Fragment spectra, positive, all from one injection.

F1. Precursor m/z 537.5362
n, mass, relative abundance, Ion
1, 95.0841, 4, 
2, 133.9771, 3, 
3, 223.1002, 3, 
4, 281.2968, 11, 
5, 282.2790, 100, C18H36NO+
6, 283.2821, 11, 
7, 284.2893, 4, 
8, 299.3047, 26, C18H39N2O+
9, 300.3146, 3, 
10, 311.2944, 3, 
11, 489.8156, 3, 
12, 503.8188, 3, 
13, 507.8300, 3, 
14, 537.5384, 33, C34H69N2O2+ precursor
Identity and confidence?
[M+H]+ of C34H68N2O2; a weak lead is N-[2-(hexadecanoylamino)ethyl]hexadecanamide, CCCCCCCCCCCCCCCC(=O)NCCNC(=O)CCCCCCCCCCCCCCC or something close to it. Likely class: Fatty Acyls. (p = 0.51). Retention 539 s.
Possible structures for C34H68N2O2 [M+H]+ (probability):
N-[2-(hexadecanoylamino)ethyl]hexadecanamide, CCCCCCCCCCCCCCCC(=O)NCCNC(=O)CCCCCCCCCCCCCCC: 47%
other: 53%

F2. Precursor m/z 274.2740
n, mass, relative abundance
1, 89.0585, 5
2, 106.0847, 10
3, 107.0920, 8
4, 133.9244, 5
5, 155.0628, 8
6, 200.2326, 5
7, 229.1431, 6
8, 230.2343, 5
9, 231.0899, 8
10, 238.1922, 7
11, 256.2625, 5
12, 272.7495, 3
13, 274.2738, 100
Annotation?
Composition C16H36NO2+; not identified further. Retention 550 s.

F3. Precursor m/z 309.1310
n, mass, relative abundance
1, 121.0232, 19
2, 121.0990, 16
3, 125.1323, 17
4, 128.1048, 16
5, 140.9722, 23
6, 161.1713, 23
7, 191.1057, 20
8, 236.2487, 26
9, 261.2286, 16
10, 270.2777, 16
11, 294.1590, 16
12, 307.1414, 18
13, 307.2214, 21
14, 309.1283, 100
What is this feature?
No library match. No formula scored well. Small ions: 125.1323 C9H17+. Retention 544 s.

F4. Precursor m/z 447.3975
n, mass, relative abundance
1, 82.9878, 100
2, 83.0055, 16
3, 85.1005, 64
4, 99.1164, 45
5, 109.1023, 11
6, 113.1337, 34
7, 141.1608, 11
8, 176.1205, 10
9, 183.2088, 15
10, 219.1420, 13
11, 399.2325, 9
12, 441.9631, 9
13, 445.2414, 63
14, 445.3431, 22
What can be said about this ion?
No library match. No formula scored well. Small ions: 99.1164 C7H15+, 85.1005 C6H13+. Retention 551 s.

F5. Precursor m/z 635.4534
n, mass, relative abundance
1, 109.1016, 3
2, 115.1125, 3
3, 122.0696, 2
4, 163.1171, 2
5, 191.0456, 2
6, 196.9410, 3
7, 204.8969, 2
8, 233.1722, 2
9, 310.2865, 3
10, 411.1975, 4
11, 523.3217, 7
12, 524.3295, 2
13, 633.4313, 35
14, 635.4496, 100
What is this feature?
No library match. No formula scored well. Small ions: 115.1125 C7H15O+, 109.1016 C8H13+. Retention 525 s.

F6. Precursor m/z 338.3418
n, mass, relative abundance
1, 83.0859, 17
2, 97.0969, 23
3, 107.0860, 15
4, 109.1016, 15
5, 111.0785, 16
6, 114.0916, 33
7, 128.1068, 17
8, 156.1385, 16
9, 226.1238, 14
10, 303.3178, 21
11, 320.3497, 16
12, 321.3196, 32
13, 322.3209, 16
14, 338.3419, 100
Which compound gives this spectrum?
Likely the lipid FA 22:1 amide (C22H43NO, [M+H]+). Retention 554 s.

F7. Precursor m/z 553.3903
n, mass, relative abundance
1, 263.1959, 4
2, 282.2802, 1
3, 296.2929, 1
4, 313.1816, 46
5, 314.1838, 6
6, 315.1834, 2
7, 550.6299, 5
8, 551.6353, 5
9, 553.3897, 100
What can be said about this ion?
Ion formula probably C30H58NaO5S+. (p = 0.71). Retention 527 s.
Possible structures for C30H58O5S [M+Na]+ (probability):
Didodecyl 3,3'-sulphinylbispropionate, CCCCCCCCCCCCOC(=O)CC[S+]([O-])CCC(=O)OCCCCCCCCCCCC: 20%
other: 80%

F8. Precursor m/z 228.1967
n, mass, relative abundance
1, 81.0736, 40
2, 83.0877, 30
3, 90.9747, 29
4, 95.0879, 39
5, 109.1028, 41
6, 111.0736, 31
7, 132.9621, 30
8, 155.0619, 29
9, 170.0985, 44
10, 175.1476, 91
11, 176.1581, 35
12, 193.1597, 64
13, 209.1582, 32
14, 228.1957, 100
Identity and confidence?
Ion formula probably C13H26NO2+. Retention 521 s.

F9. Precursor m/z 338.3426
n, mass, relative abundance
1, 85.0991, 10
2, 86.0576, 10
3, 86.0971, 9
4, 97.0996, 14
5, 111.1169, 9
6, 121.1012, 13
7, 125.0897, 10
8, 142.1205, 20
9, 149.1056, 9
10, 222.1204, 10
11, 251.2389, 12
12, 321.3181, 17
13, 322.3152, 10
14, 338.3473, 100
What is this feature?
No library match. No formula scored well. Small ions: 121.1012 C9H13+, 111.1169 C8H15+, 86.0971 C5H12N+. Commonly read as 86.0971 (leucine or isoleucine immonium), though other structures fit. Retention 553 s.

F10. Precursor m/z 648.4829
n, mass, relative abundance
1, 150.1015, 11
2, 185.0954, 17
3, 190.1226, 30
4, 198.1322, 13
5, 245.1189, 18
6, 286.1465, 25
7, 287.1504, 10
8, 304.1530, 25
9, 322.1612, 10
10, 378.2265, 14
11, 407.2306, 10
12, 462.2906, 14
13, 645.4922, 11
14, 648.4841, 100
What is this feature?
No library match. No formula scored well. Retention 524 s.

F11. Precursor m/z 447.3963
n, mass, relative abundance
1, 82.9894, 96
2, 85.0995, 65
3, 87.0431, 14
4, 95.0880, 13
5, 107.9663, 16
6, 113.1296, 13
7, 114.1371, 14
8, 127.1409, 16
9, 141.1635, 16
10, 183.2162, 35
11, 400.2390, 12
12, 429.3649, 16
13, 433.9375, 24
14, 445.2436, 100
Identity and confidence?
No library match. No formula scored well. Small ions: 141.1635 C10H21+, 87.0431 C4H7O2+. Retention 549 s.

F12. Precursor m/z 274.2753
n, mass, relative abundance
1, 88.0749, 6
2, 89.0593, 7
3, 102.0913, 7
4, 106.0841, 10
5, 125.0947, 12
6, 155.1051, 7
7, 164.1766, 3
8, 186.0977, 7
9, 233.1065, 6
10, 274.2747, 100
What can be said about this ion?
Ion formula probably C16H36NO2+. Retention 538 s.

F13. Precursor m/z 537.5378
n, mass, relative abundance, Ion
1, 125.0226, 11, 
2, 198.9060, 8, 
3, 254.2444, 6, 
4, 281.2961, 41, C18H37N2+
5, 282.2789, 100, C18H36NO+
6, 283.2830, 37, 
7, 284.2840, 10, 
8, 299.3090, 43, 
9, 300.3071, 6, 
10, 327.1989, 6, 
11, 435.2106, 6, 
12, 489.8178, 6, 
13, 534.4459, 6, 
14, 537.5353, 42, C34H69N2O2+ precursor
Best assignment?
Ion C34H69N2O2+, likely [M+H]+ of C34H68N2O2; structure open. This scan alone may not settle the call. (p = 0.79). Retention 543 s.
Possible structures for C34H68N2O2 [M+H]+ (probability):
N-[2-(hexadecanoylamino)ethyl]hexadecanamide, CCCCCCCCCCCCCCCC(=O)NCCNC(=O)CCCCCCCCCCCCCCC: 24%
2-hexyl-N-[2-(2-hexyldecanoylamino)ethyl]decanamide, CCCCCCCCC(CCCCCC)C(=O)NCCNC(=O)C(CCCCCC)CCCCCCCC: 6%
other: 70%

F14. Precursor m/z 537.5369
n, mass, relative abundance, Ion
1, 97.1013, 3, 
2, 154.1281, 3, 
3, 219.2260, 3, 
4, 225.9560, 2, 
5, 265.2150, 2, 
6, 281.2956, 41, C18H37N2+
7, 282.2805, 100, C18H36NO+
8, 283.2844, 7, 
9, 284.2856, 4, 
10, 299.3042, 82, C18H39N2O+
11, 300.3109, 6, 
12, 310.3118, 2, 
13, 367.3182, 2, 
14, 537.5352, 53, C34H69N2O2+ precursor
Identity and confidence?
[M+H]+ of C34H68N2O2; a weak lead is N-[2-(hexadecanoylamino)ethyl]hexadecanamide, CCCCCCCCCCCCCCCC(=O)NCCNC(=O)CCCCCCCCCCCCCCC or something close to it. Likely class: Fatty Acyls. (p = 0.65). Retention 524 s.
Possible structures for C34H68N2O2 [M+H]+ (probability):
N-[2-(hexadecanoylamino)ethyl]hexadecanamide, CCCCCCCCCCCCCCCC(=O)NCCNC(=O)CCCCCCCCCCCCCCC: 65%
other: 35%

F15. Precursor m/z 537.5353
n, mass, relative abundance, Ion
1, 81.0681, 5, 
2, 90.9798, 5, 
3, 117.0891, 7, 
4, 129.0182, 6, 
5, 257.2472, 5, C16H33O2+
6, 265.2562, 8, 
7, 281.2975, 21, 
8, 282.2794, 100, C18H36NO+
9, 283.2829, 22, 
10, 299.3052, 42, C18H39N2O+
11, 300.3102, 6, 
12, 489.7998, 5, 
13, 503.4957, 5, C33H63N2O+ (loss of CH6O)
14, 537.5380, 21, C34H69N2O2+ precursor
Best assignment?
Ion C34H69N2O2+, likely [M+H]+ of C34H68N2O2; structure open. This scan alone may not settle the call. (p = 0.77). Retention 531 s.
Possible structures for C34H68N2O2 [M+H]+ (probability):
N-[2-(hexadecanoylamino)ethyl]hexadecanamide, CCCCCCCCCCCCCCCC(=O)NCCNC(=O)CCCCCCCCCCCCCCC: 24%
2-hexyl-N-[2-(2-hexyldecanoylamino)ethyl]decanamide, CCCCCCCCC(CCCCCC)C(=O)NCCNC(=O)C(CCCCCC)CCCCCCCC: 6%
other: 70%

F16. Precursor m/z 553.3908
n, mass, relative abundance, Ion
1, 263.2013, 3, C17H27O2+
2, 282.2810, 3, 
3, 296.2900, 2, 
4, 313.1812, 44, 
5, 313.3282, 1, 
6, 314.1843, 6, 
7, 315.1762, 2, 
8, 550.6269, 6, 
9, 551.5490, 2, 
10, 551.6326, 4, 
11, 553.3911, 100, C30H58NaO5S+ precursor
Best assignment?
Ion formula probably C30H58NaO5S+. (p = 0.71). Retention 525 s.
Possible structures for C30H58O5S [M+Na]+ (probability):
Didodecyl 3,3'-sulphinylbispropionate, CCCCCCCCCCCCOC(=O)CC[S+]([O-])CCC(=O)OCCCCCCCCCCCC: 20%
other: 80%

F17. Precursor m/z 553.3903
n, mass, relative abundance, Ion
1, 263.1971, 3, C15H28NaO2+
2, 282.2794, 2, 
3, 313.1809, 45, 
4, 314.1842, 6, 
5, 315.1800, 2, 
6, 550.6262, 3, 
7, 551.5481, 2, 
8, 551.6319, 2, 
9, 553.3900, 100, C30H58NaO5S+ precursor
Identity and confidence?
Ion C30H58NaO5S+, likely [M+Na]+ of C30H58O5S; structure open. (p = 0.70). Retention 526 s.
Possible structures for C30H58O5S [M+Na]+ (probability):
Didodecyl 3,3'-sulphinylbispropionate, CCCCCCCCCCCCOC(=O)CC[S+]([O-])CCC(=O)OCCCCCCCCCCCC: 21%
other: 79%

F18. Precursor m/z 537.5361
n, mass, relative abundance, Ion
1, 121.9549, 7, 
2, 128.1162, 6, 
3, 185.0438, 12, 
4, 281.2971, 19, 
5, 282.2798, 100, C18H36NO+
6, 283.2890, 9, 
7, 299.3061, 81, C18H39N2O+
8, 300.3156, 9, 
9, 311.2960, 6, C20H39O2+
10, 335.2834, 6, 
11, 495.3366, 5, 
12, 495.3812, 5, 
13, 519.5273, 6, C34H67N2O+ (loss of H2O)
14, 537.5308, 58, C34H69N2O2+ precursor
What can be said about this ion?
Ion C34H69N2O2+, likely [M+H]+ of C34H68N2O2; structure open. Likely class: Fatty Acyls. (p = 0.84). Retention 542 s.
Possible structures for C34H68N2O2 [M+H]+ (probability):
N-[2-(hexadecanoylamino)ethyl]hexadecanamide, CCCCCCCCCCCCCCCC(=O)NCCNC(=O)CCCCCCCCCCCCCCC: 29%
2-hexyl-N-[2-(2-hexyldecanoylamino)ethyl]decanamide, CCCCCCCCC(CCCCCC)C(=O)NCCNC(=O)C(CCCCCC)CCCCCCCC: 8%
other: 63%

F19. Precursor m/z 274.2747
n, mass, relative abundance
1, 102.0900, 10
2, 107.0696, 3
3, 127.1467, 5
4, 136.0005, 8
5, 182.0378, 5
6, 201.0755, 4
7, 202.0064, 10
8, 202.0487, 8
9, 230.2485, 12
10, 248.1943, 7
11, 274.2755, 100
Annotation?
Composition C16H36NO2+; not identified further. Retention 544 s.

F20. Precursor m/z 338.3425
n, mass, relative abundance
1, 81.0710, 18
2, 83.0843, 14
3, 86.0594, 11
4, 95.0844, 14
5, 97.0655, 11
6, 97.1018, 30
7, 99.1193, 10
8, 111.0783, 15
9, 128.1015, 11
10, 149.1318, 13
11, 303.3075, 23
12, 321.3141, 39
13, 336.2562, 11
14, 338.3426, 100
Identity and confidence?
Composition C22H44NO+; not identified further. Retention 522 s.

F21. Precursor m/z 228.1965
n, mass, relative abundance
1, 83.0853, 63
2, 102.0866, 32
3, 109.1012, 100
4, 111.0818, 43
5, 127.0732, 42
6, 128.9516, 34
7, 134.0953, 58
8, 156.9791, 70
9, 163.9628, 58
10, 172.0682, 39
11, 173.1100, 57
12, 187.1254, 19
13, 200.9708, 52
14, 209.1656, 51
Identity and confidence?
Ion formula probably C13H26NO2+. Retention 529 s.

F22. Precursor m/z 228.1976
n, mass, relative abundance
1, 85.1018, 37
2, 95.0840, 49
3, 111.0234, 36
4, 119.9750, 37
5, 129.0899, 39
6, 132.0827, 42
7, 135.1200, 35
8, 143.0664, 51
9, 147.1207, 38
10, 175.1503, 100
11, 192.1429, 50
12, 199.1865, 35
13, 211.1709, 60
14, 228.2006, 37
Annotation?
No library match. No formula scored well. Neutral losses: NH3 to 211.1709. Small ions: 85.1018 C6H13+. Retention 528 s.

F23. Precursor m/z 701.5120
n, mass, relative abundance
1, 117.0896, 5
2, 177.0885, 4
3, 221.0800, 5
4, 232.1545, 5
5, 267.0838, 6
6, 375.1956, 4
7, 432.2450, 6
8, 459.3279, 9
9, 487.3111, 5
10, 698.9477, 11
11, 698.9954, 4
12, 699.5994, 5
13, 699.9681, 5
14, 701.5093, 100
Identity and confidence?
Ion formula probably C44H70NaO5+. This ion alone may not settle the call. Retention 520 s.

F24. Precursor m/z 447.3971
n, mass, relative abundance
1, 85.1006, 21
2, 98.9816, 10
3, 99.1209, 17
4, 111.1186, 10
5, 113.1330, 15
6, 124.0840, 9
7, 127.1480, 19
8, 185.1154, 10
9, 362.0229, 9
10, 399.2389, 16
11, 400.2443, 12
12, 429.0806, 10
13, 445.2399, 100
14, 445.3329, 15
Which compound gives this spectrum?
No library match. No formula scored well. Small ions: 127.1480 C9H19+, 113.1330 C8H17+, 85.1006 C6H13+. Retention 545 s.

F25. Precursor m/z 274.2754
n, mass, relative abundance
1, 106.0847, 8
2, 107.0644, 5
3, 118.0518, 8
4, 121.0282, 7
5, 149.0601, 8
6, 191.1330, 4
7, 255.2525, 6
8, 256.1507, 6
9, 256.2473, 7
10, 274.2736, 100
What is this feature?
Composition C16H36NO2+; not identified further. This scan alone may not settle the call. Retention 551 s.

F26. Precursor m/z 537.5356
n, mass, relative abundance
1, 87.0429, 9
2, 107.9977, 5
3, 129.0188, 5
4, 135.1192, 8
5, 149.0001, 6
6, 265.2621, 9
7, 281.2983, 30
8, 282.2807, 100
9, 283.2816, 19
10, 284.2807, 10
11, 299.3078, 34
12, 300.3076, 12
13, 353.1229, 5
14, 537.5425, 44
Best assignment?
Composition C34H69N2O2+; not identified further. This scan alone may not settle the call. Retention 528 s.

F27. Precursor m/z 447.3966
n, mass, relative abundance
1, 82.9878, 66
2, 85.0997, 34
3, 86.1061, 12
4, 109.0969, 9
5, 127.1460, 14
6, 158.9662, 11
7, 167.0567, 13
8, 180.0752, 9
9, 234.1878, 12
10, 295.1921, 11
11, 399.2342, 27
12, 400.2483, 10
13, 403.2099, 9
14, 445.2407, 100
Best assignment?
Ion formula probably C26H56O3P+. Much of the strong signal is not assigned to this ion. Retention 552 s.

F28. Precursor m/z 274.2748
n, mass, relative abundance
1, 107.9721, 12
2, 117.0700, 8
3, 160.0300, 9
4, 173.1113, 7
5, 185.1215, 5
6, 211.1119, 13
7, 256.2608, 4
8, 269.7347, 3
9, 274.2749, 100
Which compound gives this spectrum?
Ion formula probably C16H36NO2+. Retention 540 s.

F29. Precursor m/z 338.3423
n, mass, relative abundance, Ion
1, 85.1029, 11, 
2, 95.0863, 16, C7H11+
3, 97.1004, 8, C7H13+
4, 100.0752, 10, C5H10NO+
5, 109.1002, 9, C8H13+
6, 114.0910, 8, C6H12NO+
7, 156.1391, 5, C9H18NO+ (loss of C13H26)
8, 157.1619, 5, 
9, 184.1694, 12, C11H22NO+ (loss of C11H22)
10, 212.1994, 6, C13H26NO+ (loss of C9H18)
11, 251.2390, 6, 
12, 303.3039, 14, C22H39+ (loss of H2O + NH3)
13, 321.3130, 22, C22H41O+ (loss of NH3)
14, 338.3414, 100, C22H44NO+ precursor
What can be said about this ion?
Tentatively the lipid FA 22:1 amide (C22H43NO, [M+H]+). (p = 0.57). Retention 520 s.

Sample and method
MS platform: maXis
Sample: run type: blank
Dataset: AMG 500 09202016
Accession: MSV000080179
